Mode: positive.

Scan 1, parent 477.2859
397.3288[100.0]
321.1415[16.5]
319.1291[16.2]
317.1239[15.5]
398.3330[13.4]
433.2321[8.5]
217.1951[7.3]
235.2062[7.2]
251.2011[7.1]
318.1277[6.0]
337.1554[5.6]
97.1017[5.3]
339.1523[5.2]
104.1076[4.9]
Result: C22H46NaO7S+; most likely C22H46O7S as [M+Na]+. No structure assigned. Class: Organic sulfuric acids and derivatives. It comes off at 27.5 min.
Possible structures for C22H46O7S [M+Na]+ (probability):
- 2-[2-(2-hexadecoxyethoxy)ethoxy]ethyl hydrogen sulfate, CCCCCCCCCCCCCCCCOCCOCCOCCOS(=O)(=O)O (0.26)
- something else (0.74)
Peaks:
- 397.3288: C22H46NaO4+ loss of SO3
- 251.2011: C16H27O2+
- 235.2062: C16H27O+
- 217.1951: C16H25+
- 97.1017: C7H13+

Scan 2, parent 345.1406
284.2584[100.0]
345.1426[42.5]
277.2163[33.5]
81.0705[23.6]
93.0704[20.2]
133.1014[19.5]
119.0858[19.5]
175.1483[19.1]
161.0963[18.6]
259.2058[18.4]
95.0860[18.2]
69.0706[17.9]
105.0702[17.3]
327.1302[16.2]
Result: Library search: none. No formula scored well. Neutral losses: H2O to 327.1302. Low-mass fragments fit 133.1014 C10H13+, 119.0858 C9H11+, 105.0702 C8H9+, 95.0860 C7H11+, 93.0704 C7H9+, 81.0705 C6H9+, 69.0706 C5H9+. It comes off at 27.5 min.

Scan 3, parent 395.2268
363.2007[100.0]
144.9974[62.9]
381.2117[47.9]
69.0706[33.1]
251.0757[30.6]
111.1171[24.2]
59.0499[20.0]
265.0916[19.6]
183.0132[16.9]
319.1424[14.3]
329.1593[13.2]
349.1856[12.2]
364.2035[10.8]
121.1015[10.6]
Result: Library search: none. No formula scored well. Neutral losses: CH4O to 363.2007, C2H6O to 349.1856. Low-mass fragments fit 121.1015 C9H13+, 111.1171 C8H15+, 69.0706 C5H9+, 59.0499 C3H7O+. It comes off at 27.5 min.

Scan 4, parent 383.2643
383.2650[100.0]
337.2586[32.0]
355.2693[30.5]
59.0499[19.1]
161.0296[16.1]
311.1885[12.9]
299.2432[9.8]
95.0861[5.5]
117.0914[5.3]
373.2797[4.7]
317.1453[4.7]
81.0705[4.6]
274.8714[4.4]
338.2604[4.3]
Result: Ion formula probably C18H39O8+. The call may need more than this one scan. It comes off at 27.5 min.

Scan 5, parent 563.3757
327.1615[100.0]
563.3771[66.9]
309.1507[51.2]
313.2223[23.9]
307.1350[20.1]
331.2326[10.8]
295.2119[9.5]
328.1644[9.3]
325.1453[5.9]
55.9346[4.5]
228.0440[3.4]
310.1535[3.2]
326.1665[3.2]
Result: The ion is C27H56NaO10+. Another ion of the same compound would help confirm this. It comes off at 27.5 min.

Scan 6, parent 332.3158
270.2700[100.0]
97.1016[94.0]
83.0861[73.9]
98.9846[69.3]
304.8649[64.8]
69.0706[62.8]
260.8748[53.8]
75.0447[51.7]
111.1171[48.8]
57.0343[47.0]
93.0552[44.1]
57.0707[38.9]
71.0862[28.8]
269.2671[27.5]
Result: Ion formula probably C19H42NO3+. It comes off at 27.6 min.
Peaks:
- 111.1171: C8H15+
- 97.1016: C7H13+
- 93.0552: C3H9O3+
- 83.0861: C6H11+
- 75.0447: C3H7O2+
- 71.0862: C5H11+
- 69.0706: C5H9+
- 57.0707: C4H9+
- 57.0343: C3H5O+

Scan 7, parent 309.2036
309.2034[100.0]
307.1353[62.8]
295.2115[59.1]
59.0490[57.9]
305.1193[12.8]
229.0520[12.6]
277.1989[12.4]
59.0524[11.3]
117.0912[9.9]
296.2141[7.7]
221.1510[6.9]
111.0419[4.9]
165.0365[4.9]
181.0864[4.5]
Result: Ion formula probably C16H30NaO4+. This scan alone may not settle the call. It comes off at 27.6 min.

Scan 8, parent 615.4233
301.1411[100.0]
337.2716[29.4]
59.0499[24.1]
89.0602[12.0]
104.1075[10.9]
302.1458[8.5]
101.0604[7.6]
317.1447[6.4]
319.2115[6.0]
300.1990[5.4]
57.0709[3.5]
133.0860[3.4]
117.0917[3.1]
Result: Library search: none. No formula scored well. Low-mass fragments fit 104.1075 C5H14NO+, 101.0604 C5H9O2+, 89.0602 C4H9O2+, 59.0499 C3H7O+. It comes off at 27.6 min.

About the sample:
Organism: Bathymodiolus puteoserpentis
Mass spectrometer: Q Exactive
Preparation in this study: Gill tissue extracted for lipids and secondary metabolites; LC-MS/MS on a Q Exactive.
Material: gill tissue
Dataset: Bathymodiolus comp
Keywords: metabolomics
MassIVE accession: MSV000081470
